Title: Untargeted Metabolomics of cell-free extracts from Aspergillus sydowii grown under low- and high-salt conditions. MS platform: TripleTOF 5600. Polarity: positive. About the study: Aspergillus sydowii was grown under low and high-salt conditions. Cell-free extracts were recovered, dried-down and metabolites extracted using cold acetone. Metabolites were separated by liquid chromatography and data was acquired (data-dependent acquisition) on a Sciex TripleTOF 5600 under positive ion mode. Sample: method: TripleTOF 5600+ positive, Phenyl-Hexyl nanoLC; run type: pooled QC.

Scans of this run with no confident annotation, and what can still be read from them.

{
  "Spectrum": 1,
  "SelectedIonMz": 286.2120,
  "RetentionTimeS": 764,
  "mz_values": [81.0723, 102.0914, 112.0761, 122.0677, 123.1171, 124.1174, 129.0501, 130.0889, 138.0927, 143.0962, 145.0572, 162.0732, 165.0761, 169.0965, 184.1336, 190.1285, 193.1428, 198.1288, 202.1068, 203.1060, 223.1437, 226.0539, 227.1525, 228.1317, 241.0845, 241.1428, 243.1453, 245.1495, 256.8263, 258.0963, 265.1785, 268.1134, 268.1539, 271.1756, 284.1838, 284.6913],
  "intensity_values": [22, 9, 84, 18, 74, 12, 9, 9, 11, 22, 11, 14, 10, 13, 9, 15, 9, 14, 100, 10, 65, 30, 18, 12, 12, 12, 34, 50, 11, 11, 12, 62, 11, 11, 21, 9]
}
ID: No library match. No confident formula. Low-mass fragments fit 138.0927 C8H12NO+, 123.1171 C9H15+.

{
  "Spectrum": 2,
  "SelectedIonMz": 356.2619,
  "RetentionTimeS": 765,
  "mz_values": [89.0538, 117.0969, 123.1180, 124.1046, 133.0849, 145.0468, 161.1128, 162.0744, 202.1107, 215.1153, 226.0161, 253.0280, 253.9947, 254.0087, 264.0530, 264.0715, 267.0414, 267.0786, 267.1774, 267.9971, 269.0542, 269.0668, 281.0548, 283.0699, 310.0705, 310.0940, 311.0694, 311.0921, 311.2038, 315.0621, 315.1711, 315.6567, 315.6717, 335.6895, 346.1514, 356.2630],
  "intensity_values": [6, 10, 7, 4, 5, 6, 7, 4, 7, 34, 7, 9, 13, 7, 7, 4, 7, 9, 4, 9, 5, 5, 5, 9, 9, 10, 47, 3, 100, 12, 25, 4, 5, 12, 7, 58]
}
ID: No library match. No confident formula. Precursor loses C2H7N to 311.2038. Low-mass fragments fit 123.1180 C9H15+.

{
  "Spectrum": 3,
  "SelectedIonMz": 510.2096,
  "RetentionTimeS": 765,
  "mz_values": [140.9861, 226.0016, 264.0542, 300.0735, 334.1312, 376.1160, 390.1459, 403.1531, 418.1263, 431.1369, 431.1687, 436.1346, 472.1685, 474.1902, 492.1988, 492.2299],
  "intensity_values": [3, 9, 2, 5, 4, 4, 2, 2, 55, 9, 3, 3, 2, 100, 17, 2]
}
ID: Ion formula probably C28H32NO8+. Estimated probability 0.57.
Assigned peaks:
  492.1988 = C28H30NO7+ (H2O lost)
  474.1902 = C28H28NO6+ (2 H2O lost)
  300.0735 = C12H14NO8+

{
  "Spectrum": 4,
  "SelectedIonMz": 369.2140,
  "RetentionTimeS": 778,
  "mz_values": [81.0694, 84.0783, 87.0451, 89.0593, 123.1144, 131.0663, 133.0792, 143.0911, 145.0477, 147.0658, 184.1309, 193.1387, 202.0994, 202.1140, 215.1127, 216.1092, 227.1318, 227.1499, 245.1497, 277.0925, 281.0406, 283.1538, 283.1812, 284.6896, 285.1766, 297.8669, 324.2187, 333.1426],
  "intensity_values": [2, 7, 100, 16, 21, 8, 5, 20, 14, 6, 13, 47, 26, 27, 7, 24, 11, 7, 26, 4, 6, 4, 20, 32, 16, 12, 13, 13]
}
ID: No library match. No confident formula. Low-mass fragments fit 89.0593 C4H9O2+, 87.0451 C4H7O2+.

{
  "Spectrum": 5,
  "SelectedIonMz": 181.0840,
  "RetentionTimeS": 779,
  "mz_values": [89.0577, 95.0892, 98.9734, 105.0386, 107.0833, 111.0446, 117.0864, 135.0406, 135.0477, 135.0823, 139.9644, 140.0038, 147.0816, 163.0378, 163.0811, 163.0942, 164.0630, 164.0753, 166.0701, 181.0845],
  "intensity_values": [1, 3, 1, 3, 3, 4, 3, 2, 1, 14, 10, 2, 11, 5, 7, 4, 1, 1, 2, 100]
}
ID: Ion formula probably C10H13O3+. Another ion of the same compound would help confirm this.

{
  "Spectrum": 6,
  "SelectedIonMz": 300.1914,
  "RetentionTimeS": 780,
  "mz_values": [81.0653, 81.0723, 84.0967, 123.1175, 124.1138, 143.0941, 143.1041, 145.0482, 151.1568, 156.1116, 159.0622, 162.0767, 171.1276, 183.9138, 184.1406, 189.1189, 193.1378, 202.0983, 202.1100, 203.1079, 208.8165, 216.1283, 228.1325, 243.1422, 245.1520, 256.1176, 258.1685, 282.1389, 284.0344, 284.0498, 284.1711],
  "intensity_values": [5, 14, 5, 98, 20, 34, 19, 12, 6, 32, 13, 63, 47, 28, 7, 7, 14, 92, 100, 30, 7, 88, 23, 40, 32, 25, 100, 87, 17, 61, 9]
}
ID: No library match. Tentative formulas, best first: C14H26N3O4+ (score 0.14, explains 53%). Low-mass fragments fit 123.1175 C9H15+.

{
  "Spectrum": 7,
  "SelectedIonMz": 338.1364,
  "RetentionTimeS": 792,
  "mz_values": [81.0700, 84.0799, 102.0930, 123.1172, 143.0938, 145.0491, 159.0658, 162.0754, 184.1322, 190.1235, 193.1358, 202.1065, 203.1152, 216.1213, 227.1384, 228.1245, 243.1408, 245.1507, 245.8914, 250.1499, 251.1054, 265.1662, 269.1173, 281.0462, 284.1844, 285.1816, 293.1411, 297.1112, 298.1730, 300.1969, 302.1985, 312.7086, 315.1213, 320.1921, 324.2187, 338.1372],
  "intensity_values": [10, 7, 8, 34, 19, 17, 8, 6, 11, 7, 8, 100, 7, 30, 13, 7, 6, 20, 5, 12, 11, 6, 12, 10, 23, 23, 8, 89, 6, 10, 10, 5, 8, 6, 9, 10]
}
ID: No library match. Tentative formulas, best first: C20H20NO4+ (score 0.33, explains 59%). Low-mass fragments fit 123.1172 C9H15+, 84.0799 C5H10N+, 81.0700 C6H9+.

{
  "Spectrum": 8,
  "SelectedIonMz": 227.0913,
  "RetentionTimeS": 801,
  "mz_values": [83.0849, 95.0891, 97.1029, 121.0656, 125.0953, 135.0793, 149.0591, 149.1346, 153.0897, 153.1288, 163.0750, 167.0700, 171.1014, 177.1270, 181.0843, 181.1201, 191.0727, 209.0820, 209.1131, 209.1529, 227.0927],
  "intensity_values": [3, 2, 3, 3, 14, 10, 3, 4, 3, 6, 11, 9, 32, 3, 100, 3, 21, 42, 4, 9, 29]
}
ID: C11H15O5+; most likely C11H14O5 as [M+H]+. No structure assigned.

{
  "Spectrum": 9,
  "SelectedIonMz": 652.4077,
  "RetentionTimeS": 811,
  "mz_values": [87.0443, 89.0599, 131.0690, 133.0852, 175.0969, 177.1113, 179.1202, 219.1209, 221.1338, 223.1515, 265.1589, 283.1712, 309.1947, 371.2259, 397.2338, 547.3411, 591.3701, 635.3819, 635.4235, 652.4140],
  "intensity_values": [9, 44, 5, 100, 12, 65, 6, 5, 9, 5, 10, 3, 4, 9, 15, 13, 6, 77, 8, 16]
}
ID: Likely HO-PEG14-OH, OCCOCCOCCOCCOCCOCCOCCOCCOCCOCCOCCOCCOCCOCCO (C28H58O15, [M+NH4]+). Likely class: Organooxygen compounds. Estimated probability 0.83.
Assigned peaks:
  652.4140 = C28H62NO15+ (precursor)
  635.3819 = C28H59O15+ (NH3 lost)
  371.2259 = C16H35O9+ from *OCCOCCOCCOCCOCCOCCOCCOCCO
  265.1589 = C19H21O+
  221.1338 = C17H17+
  219.1209 = C10H19O5+
  177.1113 = C8H17O4+ from *CCOCCOCCOCCO
  175.0969 = C8H15O4+
  133.0852 = C6H13O3+ from *CCOCCOCCO
  131.0690 = C6H11O3+
  89.0599 = C4H9O2+ from *CCOCCO
  87.0443 = C4H7O2+
Possible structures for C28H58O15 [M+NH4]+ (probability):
  HO-PEG14-OH, OCCOCCOCCOCCOCCOCCOCCOCCOCCOCCOCCOCCOCCOCCO 83%
  not listed 17%

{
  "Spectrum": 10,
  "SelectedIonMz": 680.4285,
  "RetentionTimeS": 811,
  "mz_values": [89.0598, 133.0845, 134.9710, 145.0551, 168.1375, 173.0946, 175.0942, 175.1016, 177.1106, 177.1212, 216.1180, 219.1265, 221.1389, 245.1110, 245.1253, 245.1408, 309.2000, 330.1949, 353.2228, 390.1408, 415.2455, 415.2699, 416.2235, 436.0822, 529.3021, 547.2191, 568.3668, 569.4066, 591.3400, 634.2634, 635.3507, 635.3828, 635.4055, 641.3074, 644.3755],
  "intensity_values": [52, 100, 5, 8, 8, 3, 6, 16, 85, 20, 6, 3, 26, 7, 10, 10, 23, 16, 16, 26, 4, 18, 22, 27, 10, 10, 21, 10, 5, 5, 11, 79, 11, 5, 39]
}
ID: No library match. No confident formula. Precursor loses CH3NO to 635.4055. Low-mass fragments fit 89.0598 C4H9O2+.

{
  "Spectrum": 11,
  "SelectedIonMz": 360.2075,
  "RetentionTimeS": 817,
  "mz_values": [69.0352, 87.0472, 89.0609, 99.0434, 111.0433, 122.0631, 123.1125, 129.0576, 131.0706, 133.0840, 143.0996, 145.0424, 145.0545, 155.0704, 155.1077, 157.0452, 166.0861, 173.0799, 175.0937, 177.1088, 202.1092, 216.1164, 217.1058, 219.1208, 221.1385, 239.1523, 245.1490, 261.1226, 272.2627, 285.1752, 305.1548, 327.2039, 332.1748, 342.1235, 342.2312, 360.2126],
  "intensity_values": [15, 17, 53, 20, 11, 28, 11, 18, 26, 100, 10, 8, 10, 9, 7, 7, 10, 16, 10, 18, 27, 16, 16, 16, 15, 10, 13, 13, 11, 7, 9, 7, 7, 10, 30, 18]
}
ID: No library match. No confident formula. Low-mass fragments fit 155.1077 C9H15O2+, 89.0609 C4H9O2+.

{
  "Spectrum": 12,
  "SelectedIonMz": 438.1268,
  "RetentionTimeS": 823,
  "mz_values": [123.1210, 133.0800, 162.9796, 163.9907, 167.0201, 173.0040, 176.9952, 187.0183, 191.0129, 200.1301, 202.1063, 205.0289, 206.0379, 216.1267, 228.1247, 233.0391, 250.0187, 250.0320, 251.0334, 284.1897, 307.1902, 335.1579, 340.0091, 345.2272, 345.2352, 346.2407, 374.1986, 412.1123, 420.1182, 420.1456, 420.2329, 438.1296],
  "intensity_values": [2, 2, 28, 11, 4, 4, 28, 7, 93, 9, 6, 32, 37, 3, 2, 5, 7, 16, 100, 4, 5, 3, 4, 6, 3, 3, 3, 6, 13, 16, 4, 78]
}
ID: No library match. Tentative formulas, best first: C15H25N3O10P+ (score 0.17, explains 84%). Precursor loses H2O to 420.1182.

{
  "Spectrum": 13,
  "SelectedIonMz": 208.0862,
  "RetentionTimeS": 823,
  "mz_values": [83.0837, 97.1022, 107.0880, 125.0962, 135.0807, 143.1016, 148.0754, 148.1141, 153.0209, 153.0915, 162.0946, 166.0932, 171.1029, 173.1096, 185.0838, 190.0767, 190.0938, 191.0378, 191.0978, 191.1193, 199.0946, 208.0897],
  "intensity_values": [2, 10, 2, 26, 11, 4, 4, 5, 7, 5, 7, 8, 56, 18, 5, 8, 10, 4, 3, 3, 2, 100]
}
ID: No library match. No confident formula. Precursor loses H2O to 190.0767.

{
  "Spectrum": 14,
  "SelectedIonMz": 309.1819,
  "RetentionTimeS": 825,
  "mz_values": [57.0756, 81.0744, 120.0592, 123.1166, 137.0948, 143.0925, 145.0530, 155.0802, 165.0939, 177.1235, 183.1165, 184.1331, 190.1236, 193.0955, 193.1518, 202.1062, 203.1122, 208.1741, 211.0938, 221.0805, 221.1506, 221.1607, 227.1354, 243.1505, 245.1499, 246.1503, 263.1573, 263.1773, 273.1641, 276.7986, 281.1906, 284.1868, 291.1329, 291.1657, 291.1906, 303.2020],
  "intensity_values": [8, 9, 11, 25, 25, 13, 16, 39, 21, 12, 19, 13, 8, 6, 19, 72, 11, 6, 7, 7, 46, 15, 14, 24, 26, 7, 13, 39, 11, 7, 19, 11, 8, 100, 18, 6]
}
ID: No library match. No confident formula. Precursor loses CH2O2 to 263.1773. Low-mass fragments fit 123.1166 C9H15+.

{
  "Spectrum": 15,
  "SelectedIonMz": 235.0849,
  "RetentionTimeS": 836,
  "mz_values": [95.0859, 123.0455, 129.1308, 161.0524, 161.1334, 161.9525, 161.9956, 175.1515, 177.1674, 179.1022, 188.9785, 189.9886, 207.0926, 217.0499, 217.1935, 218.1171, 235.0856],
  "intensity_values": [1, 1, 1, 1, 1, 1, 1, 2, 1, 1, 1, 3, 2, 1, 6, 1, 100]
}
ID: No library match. No confident formula. Low-mass fragments fit 95.0859 C7H11+.
